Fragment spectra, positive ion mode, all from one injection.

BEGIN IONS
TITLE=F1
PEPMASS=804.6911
88.114 1
124.999 1
184.073 19 C5H15NO4P+
413.270 5
414.265 3
573.497 2
575.508 1
599.494 1
601.521 2
621.488 5 C34H70O7P+
651.542 1
744.620 1
744.647 1
745.469 4
745.506 1
746.557 1
746.594 2
746.630 1
786.662 1
801.979 1
804.685 100 C46H95NO7P+ (precursor)
END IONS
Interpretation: Ion C46H95NO7P+, likely [M+H]+ of C46H94NO7P; structure open. Likely class: Glycerophospholipids. (p = 0.86). Retention time: 9.0 min.

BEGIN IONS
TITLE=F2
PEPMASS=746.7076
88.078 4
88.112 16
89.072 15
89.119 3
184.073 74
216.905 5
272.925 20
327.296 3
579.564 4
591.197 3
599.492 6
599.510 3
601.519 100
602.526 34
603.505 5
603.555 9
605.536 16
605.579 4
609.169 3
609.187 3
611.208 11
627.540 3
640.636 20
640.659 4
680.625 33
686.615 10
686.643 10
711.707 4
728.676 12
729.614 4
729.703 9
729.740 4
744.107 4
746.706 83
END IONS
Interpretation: Small ions: 89.072 C3H9N2O+, 88.112 C5H14N+. Retention time: 9.2 min.

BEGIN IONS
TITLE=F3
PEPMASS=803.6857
59.062 3
184.072 2
413.265 65 C21H37N2O6+
743.456 2
743.624 4 C47H83O6+
785.662 2
803.683 100 C49H91N2O6+ (precursor)
END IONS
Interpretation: Ion formula probably C49H91N2O6+. This ion alone may not settle the call. (p = 0.87). Retention time: 9.3 min.

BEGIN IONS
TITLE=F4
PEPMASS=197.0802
65.039 1
79.057 5
80.064 3
83.051 9
91.055 3 C7H7+
96.056 1
107.047 3
108.059 3
109.062 2
111.045 14 C6H7O2+
113.952 1
114.091 2
121.070 2
123.047 2
123.081 9 C8H11O+
125.060 1
135.045 3 C8H7O2+
136.051 12
137.058 3
137.074 1
139.039 10 C7H7O3+
149.062 2
151.076 16 C9H11O2+
152.051 2
154.061 42
155.082 2
155.123 2
163.042 1
164.043 6
164.056 1
165.054 3 C9H9O3+
167.033 6 C8H7O4+
169.086 12 C9H13O3+
181.051 4
182.059 19 C9H10O4+•
197.081 100 C10H13O4+ (precursor)
END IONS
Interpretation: Ion C10H13O4+, likely [M+H]+ of C10H12O4; structure open. (p = 0.93). Retention time: 9.4 min.
Candidates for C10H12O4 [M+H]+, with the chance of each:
  2,6-dimethoxy-3,5-dimethylcyclohexa-2,5-diene-1,4-dione, COC1=C(C)C(=O)C(C)=C(OC)C1=O (7%)
  Aurantiogliocladin, COC1=C(OC)C(=O)C(C)=C(C)C1=O (5%)
  4,5-dimethoxy-3,6-dimethylcyclohexa-3,5-diene-1,2-dione, COC1=C(C)C(=O)C(=O)C(C)=C1OC (4%)
  none of these (84%)

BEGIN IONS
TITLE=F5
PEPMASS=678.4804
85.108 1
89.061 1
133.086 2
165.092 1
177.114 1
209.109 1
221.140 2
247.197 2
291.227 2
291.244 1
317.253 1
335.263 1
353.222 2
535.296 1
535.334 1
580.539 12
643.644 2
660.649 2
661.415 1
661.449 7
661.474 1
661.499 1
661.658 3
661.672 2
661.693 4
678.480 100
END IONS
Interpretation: Ion formula probably C35H68NO11+. A better scan would help confirm this. Retention time: 9.7 min.

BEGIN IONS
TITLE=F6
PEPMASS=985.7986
59.062 3
547.480 1
573.483 1 C32H65N2O6+
639.521 1
640.536 1
645.505 1 C40H69O6+
875.707 1
900.728 15 C62H94NO3+
903.738 1
925.600 1
925.636 2
925.706 14
926.652 1
926.684 1
927.650 1
927.724 4 C59H95N2O6+
941.744 1
985.802 100 C63H105N2O6+ (precursor)
END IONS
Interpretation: Ion formula probably C63H105N2O6+. This ion alone may not settle the call. (p = 0.83). Retention time: 9.9 min.

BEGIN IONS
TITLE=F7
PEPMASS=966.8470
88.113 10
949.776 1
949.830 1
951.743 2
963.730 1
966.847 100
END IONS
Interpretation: Ion formula probably C62H112NO6+. (p = 0.72). Retention time: 10.1 min.

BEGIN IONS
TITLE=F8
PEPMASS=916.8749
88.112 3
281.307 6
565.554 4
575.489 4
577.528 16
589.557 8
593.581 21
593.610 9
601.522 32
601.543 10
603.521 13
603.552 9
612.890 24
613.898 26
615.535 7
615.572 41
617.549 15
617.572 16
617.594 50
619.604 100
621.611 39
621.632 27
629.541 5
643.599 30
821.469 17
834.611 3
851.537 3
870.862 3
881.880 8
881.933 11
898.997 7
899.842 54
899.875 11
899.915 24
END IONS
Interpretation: Ion formula probably C59H114NO5+. A better scan would help confirm this. Retention time: 11.2 min.

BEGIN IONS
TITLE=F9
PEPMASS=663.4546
301.135 1
302.142 2
383.131 3
439.196 3
439.217 4
495.267 23 C30H40O4P+
551.332 24 C34H48O4P+
607.388 32 C38H56O4P+
628.410 1
628.555 1
663.456 100 C42H64O4P+ (precursor)
END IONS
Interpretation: Likely Tris(2,4-di-tert-butylphenyl)phosphate, CC(C)(C)c1ccc(OP(=O)(Oc2ccc(C(C)(C)C)cc2C(C)(C)C)Oc2ccc(C(C)(C)C)cc2C(C)(C)C)c(C(C)(C)C)c1 or a close isomer (C42H63O4P, [M+H]+). Likely class: Organic phosphoric acids and derivatives. (p = 0.73). Retention time: 11.4 min.
Candidates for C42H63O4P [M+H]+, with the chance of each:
  Tris(2,4-di-tert-butylphenyl)phosphate, CC(C)(C)c1ccc(OP(=O)(Oc2ccc(C(C)(C)C)cc2C(C)(C)C)Oc2ccc(C(C)(C)C)cc2C(C)(C)C)c(C(C)(C)C)c1 (39%)
  tris(3,5-ditert-butylphenyl) phosphate, CC(C)(C)c1cc(OP(=O)(Oc2cc(C(C)(C)C)cc(C(C)(C)C)c2)Oc2cc(C(C)(C)C)cc(C(C)(C)C)c2)cc(C(C)(C)C)c1 (4%)
  none of these (57%)

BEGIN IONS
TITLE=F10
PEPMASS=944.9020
593.589 1
601.515 4
603.532 3 C39H71O4+
617.586 6 C41H77O3+
619.602 2 C41H79O3+
621.617 3 C41H81O3+
629.563 1
631.545 1
643.606 7 C43H79O3+
645.618 14 C43H81O3+
647.635 35 C43H83O3+
649.640 2
671.638 6 C45H83O3+
673.644 1
866.893 1
884.920 2
885.065 1
909.910 1
909.963 1
912.931 1
926.967 1
927.879 11 C61H115O5+
927.940 1
927.974 2
928.012 1
944.900 100 C61H118NO5+ (precursor)
END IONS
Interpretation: Ion formula probably C61H118NO5+. Retention time: 11.5 min.

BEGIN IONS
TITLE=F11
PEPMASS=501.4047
59.063 1
88.112 20 C5H14N+
102.129 14 C6H16N+
111.093 2
116.138 2
217.050 1
227.130 1
301.138 3
320.982 1
323.216 1
345.073 2
358.172 1
375.963 3
385.176 1
396.957 1
397.137 1
413.046 1
413.260 2
414.317 1
416.113 1
419.310 1
440.956 3
441.138 2
441.183 2
441.340 1
456.394 1
466.272 2
466.297 1
483.294 1
484.292 1
484.382 1
484.463 5
501.409 100 C31H53N2O3+ (precursor)
END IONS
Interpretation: Ion formula probably C31H53N2O3+. (p = 0.54). Retention time: 11.8 min.

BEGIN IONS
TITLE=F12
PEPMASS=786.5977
184.072 11 C5H15NO4P+
645.475 1
743.455 1
786.598 100 C44H85NO8P+ (precursor)
END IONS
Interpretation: Ion formula probably C44H85NO8P+. Likely class: Glycerophospholipids. (p = 0.82). Retention time: 11.8 min.

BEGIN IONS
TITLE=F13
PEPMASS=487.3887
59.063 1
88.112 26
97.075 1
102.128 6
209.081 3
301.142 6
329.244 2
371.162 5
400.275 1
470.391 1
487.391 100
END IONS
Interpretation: Small ions: 102.128 C6H16N+, 88.112 C5H14N+. Retention time: 12.0 min.

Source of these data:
Organism or sample type: Mus musculus
Material: tibialis anterior skeletal muscle
Method: positive mode
Health: muscular dystrophy model
Genotype: mdx/mTR mutant
Dataset: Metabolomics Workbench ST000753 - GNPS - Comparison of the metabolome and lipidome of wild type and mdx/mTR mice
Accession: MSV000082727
